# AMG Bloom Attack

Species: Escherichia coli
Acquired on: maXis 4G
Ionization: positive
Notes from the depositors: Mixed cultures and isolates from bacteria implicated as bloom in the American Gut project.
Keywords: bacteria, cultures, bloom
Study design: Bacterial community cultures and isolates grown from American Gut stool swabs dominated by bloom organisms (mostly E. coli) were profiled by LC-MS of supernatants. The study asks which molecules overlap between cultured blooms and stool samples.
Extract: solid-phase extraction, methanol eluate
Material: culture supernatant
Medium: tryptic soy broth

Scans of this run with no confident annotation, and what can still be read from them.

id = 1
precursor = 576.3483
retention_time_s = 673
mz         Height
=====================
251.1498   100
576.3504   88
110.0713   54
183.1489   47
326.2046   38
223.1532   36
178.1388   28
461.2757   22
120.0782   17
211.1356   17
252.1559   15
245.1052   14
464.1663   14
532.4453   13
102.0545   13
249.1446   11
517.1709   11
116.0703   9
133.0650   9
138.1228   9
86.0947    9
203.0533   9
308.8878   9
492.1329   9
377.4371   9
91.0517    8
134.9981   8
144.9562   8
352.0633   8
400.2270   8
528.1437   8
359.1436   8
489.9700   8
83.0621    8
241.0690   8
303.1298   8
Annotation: Tentative composition C28H46N7O6+.
Peak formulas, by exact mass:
86.0947 = C5H12N+
102.0545 = C4H8NO2+
110.0713 = C5H8N3+
116.0703 = C5H10NO2+
133.0650 = C9H9O+
183.1489 = C10H19N2O+
245.1052 = C17H13N2+
303.1298 = C11H19N4O6+
359.1436 = C16H19N6O4+
461.2757 = C24H37N4O5+
576.3504 = C28H46N7O6+ (precursor)
Possible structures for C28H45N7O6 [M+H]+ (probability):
CCC(C)C(NC(=O)C1CCCN1C(=O)C(NC(=O)C(N)Cc1cnc[nH]1)C(C)CC)C(=O)N1CCCC1C(=O)O (in silico), p=8%
CC(C)CC(NC(=O)C1CCCN1C(=O)C(CC(C)C)NC(=O)C(N)Cc1cnc[nH]1)C(=O)N1CCCC1C(=O)O, p=7%
CC(C)CC(N)C(=O)NC(Cc1cnc[nH]1)C(=O)N1CCCC1C(=O)NC(CC(C)C)C(=O)N1CCCC1C(=O)O (in silico), p=4%
something else, p=81%

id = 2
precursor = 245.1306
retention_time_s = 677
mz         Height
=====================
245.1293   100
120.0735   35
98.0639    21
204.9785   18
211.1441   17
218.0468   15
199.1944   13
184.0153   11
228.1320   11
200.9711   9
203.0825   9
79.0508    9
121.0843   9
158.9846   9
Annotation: Tentative composition C14H17N2O2+. A better scan would help confirm this. Much of the strong signal is not assigned to this ion.

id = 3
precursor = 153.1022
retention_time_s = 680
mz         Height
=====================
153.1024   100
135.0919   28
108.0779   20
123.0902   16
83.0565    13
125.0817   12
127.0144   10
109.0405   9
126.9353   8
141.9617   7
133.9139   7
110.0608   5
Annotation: Ion C8H13N2O+, likely [M+H]+ of C8H12N2O; structure open.
Peak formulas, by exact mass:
109.0405 = C5H5N2O+
110.0608 = C6H8NO+
123.0902 = C7H11N2+
135.0919 = C8H11N2+
153.1024 = C8H13N2O+ (precursor)
Possible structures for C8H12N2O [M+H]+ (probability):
5-[(Z)-but-2-enyl]-4,5-dihydro-1H-imidazole-4-carbaldehyde, CC=CCC1NC=NC1C=O, p=20%
something else, p=80%

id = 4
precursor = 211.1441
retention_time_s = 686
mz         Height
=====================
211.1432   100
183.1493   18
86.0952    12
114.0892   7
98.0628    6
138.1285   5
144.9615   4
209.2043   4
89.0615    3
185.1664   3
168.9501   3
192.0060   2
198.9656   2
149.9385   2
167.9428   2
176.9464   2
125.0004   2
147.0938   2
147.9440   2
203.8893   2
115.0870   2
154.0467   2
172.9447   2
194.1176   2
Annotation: Tentatively Cyclo(proline-leucine), CC(C)CC1NC(=O)C2CCCN2C1=O or a related isomer (C11H18N2O2, [M+H]+).

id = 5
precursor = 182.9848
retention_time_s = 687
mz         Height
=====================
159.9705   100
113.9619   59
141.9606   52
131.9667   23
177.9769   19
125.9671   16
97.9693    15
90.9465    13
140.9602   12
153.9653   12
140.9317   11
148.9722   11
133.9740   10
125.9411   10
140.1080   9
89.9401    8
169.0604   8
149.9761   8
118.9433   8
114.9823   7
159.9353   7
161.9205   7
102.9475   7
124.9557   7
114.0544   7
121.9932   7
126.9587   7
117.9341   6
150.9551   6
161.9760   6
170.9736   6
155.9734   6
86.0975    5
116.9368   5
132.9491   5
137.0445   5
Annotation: Likely inorganic or metal-containing ion. A better scan would help confirm this.

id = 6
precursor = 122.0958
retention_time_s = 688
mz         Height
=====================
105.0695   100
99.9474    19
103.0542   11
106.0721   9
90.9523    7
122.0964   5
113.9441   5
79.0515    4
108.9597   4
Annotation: Composition C8H12N+; not identified further. A better scan would help confirm this.
Peak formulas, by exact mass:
105.0695 = C8H9+
122.0964 = C8H12N+ (precursor)

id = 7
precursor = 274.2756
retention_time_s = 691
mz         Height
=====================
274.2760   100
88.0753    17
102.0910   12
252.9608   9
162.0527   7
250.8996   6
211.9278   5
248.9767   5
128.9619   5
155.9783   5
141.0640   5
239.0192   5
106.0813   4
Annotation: Tentative composition C16H36NO2+.

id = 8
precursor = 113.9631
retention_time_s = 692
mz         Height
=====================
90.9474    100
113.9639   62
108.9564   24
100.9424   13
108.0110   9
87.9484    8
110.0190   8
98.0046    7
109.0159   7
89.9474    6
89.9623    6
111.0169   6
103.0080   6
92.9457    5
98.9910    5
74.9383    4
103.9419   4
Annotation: Likely inorganic or metal-containing ion.
